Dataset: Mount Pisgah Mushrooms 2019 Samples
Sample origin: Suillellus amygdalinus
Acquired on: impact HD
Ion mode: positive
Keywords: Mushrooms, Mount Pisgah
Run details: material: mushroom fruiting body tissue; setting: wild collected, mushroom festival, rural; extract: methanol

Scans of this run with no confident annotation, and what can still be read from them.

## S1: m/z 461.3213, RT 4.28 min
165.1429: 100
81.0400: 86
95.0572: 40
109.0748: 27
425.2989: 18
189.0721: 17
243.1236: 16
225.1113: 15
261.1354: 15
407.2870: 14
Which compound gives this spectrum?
Precursor loses 2 H2O to 425.2989, 3 H2O to 407.2870. No confident formula. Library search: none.

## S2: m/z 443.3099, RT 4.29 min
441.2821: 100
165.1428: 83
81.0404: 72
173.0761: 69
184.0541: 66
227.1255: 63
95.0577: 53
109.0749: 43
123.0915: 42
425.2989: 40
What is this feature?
Precursor loses H2O to 425.2989. Fragments with one fitting formula: 123.0915 C7H11N2+. No confident formula. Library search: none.

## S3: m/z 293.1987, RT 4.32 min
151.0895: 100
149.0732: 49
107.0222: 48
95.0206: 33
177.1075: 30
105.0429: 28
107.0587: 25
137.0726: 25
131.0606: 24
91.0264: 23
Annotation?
Fragments with one fitting formula: 131.0606 C8H7N2+. No confident formula. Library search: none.

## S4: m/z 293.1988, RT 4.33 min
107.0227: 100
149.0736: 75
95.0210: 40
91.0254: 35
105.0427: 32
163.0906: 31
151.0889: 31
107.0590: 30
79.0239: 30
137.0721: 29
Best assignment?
No confident formula. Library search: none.

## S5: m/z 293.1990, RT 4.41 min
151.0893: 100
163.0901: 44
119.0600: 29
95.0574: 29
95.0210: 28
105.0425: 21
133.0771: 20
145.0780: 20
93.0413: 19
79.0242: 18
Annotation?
Fragments with one fitting formula: 119.0600 C7H7N2+. No confident formula. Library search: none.

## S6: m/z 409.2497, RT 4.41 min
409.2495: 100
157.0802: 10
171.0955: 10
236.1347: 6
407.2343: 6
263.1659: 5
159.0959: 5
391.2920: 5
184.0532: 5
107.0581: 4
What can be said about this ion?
Best ion formula, uncertain: C25H33N2O3+. This scan alone may not settle the call.

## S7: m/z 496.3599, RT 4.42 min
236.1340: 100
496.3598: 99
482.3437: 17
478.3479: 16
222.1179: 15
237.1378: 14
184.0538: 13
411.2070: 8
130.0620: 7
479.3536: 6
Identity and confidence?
Precursor loses H2O to 478.3479. No confident formula. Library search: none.

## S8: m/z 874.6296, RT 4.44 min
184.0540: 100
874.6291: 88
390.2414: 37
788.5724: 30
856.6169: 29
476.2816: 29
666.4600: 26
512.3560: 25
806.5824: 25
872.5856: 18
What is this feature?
Precursor loses H2O to 856.6169. No confident formula. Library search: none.

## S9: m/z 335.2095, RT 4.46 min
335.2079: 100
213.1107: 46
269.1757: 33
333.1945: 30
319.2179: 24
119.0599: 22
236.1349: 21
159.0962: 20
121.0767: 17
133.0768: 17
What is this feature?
Fragments with one fitting formula: 119.0599 C7H7N2+. No confident formula. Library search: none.

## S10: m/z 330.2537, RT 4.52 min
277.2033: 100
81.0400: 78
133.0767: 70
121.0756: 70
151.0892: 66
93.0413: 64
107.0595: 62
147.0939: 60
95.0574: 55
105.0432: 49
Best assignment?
Fragments with one fitting formula: 121.0756 C7H9N2+, 107.0595 C6H7N2+. No confident formula. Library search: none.

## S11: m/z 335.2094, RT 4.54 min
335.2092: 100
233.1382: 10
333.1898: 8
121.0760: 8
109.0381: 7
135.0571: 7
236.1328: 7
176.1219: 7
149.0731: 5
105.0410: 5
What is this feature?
Fragments with one fitting formula: 121.0760 C7H9N2+. No confident formula. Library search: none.

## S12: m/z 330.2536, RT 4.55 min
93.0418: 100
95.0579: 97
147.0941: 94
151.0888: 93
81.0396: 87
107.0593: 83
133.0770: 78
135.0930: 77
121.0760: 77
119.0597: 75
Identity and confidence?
Fragments with one fitting formula: 121.0760 C7H9N2+, 119.0597 C7H7N2+. No confident formula. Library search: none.

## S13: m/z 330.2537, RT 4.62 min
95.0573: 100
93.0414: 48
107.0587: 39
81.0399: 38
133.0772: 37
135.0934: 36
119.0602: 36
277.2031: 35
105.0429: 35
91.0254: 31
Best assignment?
Fragments with one fitting formula: 119.0602 C7H7N2+. No confident formula. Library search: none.

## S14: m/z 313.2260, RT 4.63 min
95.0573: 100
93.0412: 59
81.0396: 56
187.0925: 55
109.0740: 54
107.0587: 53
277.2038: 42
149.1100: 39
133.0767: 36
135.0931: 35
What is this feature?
Precursor loses 2 H2O to 277.2038. No confident formula. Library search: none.

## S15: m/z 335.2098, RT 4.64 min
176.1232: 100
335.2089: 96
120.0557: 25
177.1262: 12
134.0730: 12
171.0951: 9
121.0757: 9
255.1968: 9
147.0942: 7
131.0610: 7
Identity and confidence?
Fragments with one fitting formula: 121.0757 C7H9N2+. No confident formula. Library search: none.

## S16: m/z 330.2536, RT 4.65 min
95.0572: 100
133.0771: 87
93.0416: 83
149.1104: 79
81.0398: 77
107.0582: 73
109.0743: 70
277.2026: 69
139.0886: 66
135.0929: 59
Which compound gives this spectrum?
No confident formula. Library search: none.

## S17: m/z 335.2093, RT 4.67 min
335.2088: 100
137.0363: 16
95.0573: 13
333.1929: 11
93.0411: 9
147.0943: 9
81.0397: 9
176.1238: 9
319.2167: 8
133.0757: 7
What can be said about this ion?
Fragments with one fitting formula: 133.0757 C8H9N2+. No confident formula. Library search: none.

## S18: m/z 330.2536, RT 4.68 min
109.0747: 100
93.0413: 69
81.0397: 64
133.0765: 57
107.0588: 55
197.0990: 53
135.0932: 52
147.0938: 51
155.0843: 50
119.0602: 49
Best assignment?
Fragments with one fitting formula: 119.0602 C7H7N2+. No confident formula. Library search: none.

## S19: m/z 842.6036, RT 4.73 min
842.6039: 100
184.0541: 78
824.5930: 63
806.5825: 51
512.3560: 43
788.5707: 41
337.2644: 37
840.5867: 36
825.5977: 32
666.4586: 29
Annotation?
Precursor loses H2O to 824.5930, 2 H2O to 806.5825, 3 H2O to 788.5707. No confident formula. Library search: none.

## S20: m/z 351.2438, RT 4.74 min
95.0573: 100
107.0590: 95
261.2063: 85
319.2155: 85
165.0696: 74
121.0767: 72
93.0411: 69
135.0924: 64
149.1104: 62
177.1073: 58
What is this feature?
Best ion formula, uncertain: C23H31N2O+. This scan alone may not settle the call.

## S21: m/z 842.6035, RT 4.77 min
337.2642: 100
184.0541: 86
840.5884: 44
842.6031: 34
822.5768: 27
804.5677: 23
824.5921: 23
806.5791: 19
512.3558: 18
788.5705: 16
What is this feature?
Precursor loses H2O to 824.5921, 2 H2O to 806.5791, 3 H2O to 788.5705. No confident formula. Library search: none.

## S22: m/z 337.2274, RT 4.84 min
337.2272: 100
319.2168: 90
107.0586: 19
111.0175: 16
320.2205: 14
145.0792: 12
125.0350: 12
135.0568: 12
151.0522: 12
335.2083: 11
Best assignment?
Precursor loses H2O to 319.2168. No confident formula. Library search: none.

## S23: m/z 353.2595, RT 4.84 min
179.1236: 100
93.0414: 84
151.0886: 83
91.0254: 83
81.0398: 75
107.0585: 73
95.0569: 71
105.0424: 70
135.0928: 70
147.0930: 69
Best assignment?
No confident formula. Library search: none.

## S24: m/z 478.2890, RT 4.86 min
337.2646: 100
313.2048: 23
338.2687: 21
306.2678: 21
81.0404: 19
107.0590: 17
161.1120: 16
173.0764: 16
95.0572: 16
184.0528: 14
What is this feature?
No confident formula. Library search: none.

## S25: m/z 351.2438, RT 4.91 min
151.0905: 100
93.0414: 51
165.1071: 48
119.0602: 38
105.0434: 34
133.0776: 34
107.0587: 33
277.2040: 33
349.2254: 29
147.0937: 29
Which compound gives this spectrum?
Best ion formula, uncertain: C23H31N2O+. This scan alone may not settle the call. Some main peaks are unassigned, so the spectrum may be mixed.

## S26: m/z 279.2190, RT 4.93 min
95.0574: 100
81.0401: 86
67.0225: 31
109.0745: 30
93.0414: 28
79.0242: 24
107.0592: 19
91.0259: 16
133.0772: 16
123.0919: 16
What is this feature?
Fragments with one fitting formula: 123.0919 C7H11N2+. No confident formula. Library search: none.

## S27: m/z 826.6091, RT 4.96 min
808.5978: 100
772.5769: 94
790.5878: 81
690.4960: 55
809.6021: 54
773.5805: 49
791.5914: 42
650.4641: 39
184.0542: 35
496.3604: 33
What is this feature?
Precursor loses H2O to 808.5978, 2 H2O to 790.5878, 3 H2O to 772.5769. No confident formula. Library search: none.

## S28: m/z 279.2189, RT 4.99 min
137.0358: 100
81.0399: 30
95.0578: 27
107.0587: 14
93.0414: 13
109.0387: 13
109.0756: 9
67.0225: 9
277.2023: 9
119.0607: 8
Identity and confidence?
Fragments with one fitting formula: 119.0607 C7H7N2+, 109.0756 C6H9N2+, 109.0387 C5H5N2O+. No confident formula. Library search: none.

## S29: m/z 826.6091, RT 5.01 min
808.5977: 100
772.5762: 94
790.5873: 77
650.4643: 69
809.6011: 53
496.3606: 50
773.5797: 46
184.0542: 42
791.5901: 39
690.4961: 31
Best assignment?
Precursor loses H2O to 808.5977, 2 H2O to 790.5873, 3 H2O to 772.5762. No confident formula. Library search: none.

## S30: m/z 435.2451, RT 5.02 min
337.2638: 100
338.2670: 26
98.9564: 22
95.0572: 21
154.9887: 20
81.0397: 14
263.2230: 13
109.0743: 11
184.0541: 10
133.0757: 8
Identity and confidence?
Fragments with one fitting formula: 133.0757 C8H9N2+. No confident formula. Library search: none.

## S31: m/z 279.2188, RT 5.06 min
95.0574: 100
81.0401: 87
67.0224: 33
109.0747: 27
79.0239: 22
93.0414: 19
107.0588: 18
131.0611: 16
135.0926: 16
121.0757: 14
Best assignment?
Fragments with one fitting formula: 121.0757 C7H9N2+. No confident formula. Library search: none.

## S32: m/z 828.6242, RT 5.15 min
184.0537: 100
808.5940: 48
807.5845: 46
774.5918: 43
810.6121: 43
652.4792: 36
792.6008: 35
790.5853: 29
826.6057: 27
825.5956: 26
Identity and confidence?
Precursor loses H2O to 810.6121, 2 H2O to 792.6008, 3 H2O to 774.5918. No confident formula. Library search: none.

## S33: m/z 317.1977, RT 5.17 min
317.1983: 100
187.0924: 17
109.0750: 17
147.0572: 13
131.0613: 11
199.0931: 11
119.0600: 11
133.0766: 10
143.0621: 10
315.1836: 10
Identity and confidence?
Fragments with one fitting formula: 119.0600 C7H7N2+. No confident formula. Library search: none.

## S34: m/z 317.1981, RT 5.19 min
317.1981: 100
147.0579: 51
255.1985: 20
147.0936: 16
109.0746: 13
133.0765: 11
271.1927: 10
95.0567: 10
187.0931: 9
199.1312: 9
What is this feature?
Precursor loses CH2O2 to 271.1927. Fragments with one fitting formula: 133.0765 C8H9N2+. No confident formula. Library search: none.
